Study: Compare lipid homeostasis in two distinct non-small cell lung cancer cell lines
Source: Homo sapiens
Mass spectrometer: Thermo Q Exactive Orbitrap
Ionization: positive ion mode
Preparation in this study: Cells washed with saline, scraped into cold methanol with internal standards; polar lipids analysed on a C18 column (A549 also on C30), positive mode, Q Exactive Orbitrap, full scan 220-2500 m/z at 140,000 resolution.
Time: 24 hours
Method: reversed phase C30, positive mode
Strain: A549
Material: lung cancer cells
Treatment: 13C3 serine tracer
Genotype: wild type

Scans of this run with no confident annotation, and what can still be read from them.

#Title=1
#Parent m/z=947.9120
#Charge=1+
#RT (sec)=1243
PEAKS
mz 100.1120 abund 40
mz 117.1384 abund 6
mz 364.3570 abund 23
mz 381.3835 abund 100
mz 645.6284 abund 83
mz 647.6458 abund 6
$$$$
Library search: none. No formula scored well. By mass alone: 117.1384 C6H17N2+, 100.1120 C6H14N+.

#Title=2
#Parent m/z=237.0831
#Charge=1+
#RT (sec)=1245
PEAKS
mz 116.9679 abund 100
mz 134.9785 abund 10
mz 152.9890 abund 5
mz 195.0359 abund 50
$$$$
Reads as calcium adduct ion (CaC8H21O3S+).

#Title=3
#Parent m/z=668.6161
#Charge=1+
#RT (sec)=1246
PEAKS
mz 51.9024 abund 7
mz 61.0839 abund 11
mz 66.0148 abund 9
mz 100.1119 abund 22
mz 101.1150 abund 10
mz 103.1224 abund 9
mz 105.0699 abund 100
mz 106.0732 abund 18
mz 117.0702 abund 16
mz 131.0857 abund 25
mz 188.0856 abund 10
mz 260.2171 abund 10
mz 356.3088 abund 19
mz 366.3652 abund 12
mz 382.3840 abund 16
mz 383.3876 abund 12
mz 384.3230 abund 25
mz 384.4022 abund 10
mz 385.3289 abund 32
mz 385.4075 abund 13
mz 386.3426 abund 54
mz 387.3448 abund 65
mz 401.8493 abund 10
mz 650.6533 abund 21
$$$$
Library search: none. No formula scored well. By mass alone: 131.0857 C10H11+, 117.0702 C9H9+, 105.0699 C8H9+, 103.1224 C5H15N2+, 100.1119 C6H14N+.

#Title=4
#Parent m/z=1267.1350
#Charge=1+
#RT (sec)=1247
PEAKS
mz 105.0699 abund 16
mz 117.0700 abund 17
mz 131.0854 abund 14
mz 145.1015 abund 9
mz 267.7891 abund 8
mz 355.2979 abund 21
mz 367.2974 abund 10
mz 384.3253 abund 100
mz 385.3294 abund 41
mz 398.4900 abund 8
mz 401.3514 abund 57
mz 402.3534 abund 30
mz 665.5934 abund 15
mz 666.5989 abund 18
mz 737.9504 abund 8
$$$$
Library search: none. No formula scored well. By mass alone: 145.1015 C11H13+, 131.0854 C10H11+, 117.0700 C9H9+, 105.0699 C8H9+.

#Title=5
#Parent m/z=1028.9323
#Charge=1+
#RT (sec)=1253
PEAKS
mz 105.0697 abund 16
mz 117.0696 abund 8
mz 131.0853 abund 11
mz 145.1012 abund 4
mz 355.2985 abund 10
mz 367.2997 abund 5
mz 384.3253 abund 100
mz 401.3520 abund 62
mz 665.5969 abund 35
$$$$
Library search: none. No formula scored well. By mass alone: 131.0853 C10H11+, 117.0696 C9H9+, 105.0697 C8H9+.

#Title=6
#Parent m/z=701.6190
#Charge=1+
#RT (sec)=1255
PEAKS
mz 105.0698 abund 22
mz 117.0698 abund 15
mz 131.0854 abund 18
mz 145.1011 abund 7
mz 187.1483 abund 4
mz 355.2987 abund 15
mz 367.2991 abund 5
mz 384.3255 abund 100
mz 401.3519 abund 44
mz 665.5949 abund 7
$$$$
Tentatively CCCCCCC(O)CCCCCCCCCCC(=O)NCc1cccc(CNC(=O)CCCCCCCCCCC(O)CCCCCC)c1 or a related isomer (C44H80N2O4, [M+H]+). Class: Fatty Acyls.
Annotated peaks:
m/z 105.0698 C8H9+
m/z 117.0698 C9H9+
m/z 131.0854 C10H11+
m/z 145.1011 C11H13+
m/z 187.1483 C14H19+
m/z 355.2987 C25H39O+
m/z 367.2991 C26H39O+
m/z 384.3255 C26H42NO+
m/z 401.3519 C26H45N2O+
m/z 665.5949 C44H77N2O2+ (2 H2O lost)
Possible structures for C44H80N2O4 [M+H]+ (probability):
CCCCCCC(O)CCCCCCCCCCC(=O)NCc1cccc(CNC(=O)CCCCCCCCCCC(O)CCCCCC)c1 (0.54)
something else (0.46)

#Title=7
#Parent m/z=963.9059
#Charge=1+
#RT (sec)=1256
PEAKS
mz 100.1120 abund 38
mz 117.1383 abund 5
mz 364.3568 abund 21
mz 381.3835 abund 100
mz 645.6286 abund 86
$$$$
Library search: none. No formula scored well. By mass alone: 117.1383 C6H17N2+, 100.1120 C6H14N+.

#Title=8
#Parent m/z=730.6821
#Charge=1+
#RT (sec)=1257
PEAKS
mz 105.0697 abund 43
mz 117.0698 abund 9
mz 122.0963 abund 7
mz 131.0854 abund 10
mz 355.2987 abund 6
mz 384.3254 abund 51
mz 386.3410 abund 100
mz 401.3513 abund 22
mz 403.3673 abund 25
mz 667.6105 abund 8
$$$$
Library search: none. Tentative formulas, best first: C46H88N3O3+ (98% of fragment height). By mass alone: 131.0854 C10H11+, 122.0963 C8H12N+, 117.0698 C9H9+, 105.0697 C8H9+.

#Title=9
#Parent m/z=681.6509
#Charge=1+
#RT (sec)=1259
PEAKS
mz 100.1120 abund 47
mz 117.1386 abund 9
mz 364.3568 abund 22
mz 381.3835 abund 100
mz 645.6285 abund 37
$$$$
Tentatively CCCCCCC(O)CCCCCCCCCCC(=O)NCCCCCCNC(=O)CCCCCCCCCCC(O)CCCCCC or a related isomer (C42H84N2O4, [M+H]+). Class: Fatty Acyls.
Annotated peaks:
m/z 100.1120 C6H14N+
m/z 117.1386 C6H17N2+
m/z 364.3568 C24H46NO+
m/z 381.3835 C24H49N2O+
m/z 645.6285 C42H81N2O2+ (2 H2O lost)
Possible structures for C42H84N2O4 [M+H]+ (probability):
CCCCCCC(O)CCCCCCCCCCC(=O)NCCCCCCNC(=O)CCCCCCCCCCC(O)CCCCCC (0.51)
something else (0.49)

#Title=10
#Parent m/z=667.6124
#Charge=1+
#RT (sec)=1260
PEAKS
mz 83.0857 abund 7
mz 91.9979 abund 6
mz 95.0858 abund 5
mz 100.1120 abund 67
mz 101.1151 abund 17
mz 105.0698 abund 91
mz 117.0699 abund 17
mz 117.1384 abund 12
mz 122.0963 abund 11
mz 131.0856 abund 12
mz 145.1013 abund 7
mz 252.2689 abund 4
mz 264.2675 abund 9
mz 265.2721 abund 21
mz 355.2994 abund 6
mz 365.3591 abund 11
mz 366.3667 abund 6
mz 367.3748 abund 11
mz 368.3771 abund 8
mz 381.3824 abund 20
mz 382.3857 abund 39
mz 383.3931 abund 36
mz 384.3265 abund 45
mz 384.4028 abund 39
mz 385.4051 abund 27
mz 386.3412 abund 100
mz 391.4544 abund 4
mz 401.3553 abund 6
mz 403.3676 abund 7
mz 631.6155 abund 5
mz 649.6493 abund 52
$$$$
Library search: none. Tentative formulas, best first: C44H79N2O2+ (61% of fragment height). If C44H79N2O2+: peaks explained: 403.3676 C26H47N2O+, 386.3412 C26H44NO+, 385.4051 C25H53O2+, 384.3265 C26H42NO+, 381.3824 C24H49N2O+, 355.2994 C25H39O+, 264.2675 C18H34N+, 252.2689 C17H34N+, 145.1013 C11H13+, 131.0856 C10H11+, 122.0963 C8H12N+, 117.1384 C6H17N2+, 117.0699 C9H9+, 105.0698 C8H9+, 100.1120 C6H14N+, 95.0858 C7H11+, 83.0857 C6H11+.

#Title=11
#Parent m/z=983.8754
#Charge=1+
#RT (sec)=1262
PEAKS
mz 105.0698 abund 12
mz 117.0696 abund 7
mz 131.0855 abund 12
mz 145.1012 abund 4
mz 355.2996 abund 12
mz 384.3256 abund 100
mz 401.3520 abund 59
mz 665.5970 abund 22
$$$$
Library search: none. No formula scored well. By mass alone: 131.0855 C10H11+, 117.0696 C9H9+, 105.0698 C8H9+.

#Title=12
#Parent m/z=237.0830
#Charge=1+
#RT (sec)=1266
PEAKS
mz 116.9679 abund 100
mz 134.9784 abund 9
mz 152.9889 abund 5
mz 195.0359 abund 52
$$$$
Reads as calcium adduct ion (CaC8H21O3S+).

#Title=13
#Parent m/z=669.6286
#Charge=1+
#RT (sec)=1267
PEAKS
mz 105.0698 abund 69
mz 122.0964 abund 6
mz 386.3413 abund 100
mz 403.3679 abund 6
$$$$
Tentatively CCCCCCCCCCCCCCCCCC(=O)NCc1cccc(CNC(=O)CCCCCCCCCCCCCCCCC)c1 or a related isomer (C44H80N2O2, [M+H]+).
Annotated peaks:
m/z 105.0698 C8H9+
m/z 122.0964 C8H12N+
m/z 386.3413 C26H44NO+
m/z 403.3679 C26H47N2O+
Possible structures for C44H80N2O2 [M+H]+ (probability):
CCCCCCCCCCCCCCCCCC(=O)NCc1cccc(CNC(=O)CCCCCCCCCCCCCCCCC)c1 (0.62)
something else (0.38)

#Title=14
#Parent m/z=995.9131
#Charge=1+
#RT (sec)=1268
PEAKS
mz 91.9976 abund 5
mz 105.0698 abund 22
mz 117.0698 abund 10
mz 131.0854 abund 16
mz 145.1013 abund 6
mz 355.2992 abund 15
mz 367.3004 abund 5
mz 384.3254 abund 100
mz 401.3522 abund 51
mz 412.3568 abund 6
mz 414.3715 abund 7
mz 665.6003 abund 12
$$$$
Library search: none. No formula scored well. By mass alone: 145.1013 C11H13+, 131.0854 C10H11+, 117.0698 C9H9+, 105.0698 C8H9+.

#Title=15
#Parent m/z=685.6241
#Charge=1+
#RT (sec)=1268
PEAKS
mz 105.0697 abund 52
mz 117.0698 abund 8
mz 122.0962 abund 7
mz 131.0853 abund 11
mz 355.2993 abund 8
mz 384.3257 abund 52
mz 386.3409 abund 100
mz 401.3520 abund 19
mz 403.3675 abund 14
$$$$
Tentative composition C44H81N2O3+.
Annotated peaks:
m/z 105.0697 C8H9+
m/z 117.0698 C9H9+
m/z 122.0962 C8H12N+
m/z 131.0853 C10H11+
m/z 355.2993 C25H39O+
m/z 384.3257 C26H42NO+
m/z 386.3409 C26H44NO+
m/z 401.3520 C26H45N2O+
m/z 403.3675 C26H47N2O+
Possible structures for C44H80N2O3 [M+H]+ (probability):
CCCCCCCCCCCCCCCCCC(=O)NCc1cccc(CNC(=O)CCCCCCCCCCC(O)CCCCCC)c1 (0.15)
CCCCCCCCCCCCCCCCCC(=O)NCc1ccc(CNC(=O)CCCCCCCCCCC(O)CCCCCC)cc1 (in silico) (0.04)
something else (0.81)

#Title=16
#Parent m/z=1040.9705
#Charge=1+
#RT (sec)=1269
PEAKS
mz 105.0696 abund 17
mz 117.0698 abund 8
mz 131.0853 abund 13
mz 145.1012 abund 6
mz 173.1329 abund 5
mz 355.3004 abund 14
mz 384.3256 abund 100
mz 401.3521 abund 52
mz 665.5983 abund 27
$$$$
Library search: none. No formula scored well. By mass alone: 145.1012 C11H13+, 131.0853 C10H11+, 117.0698 C9H9+, 105.0696 C8H9+.
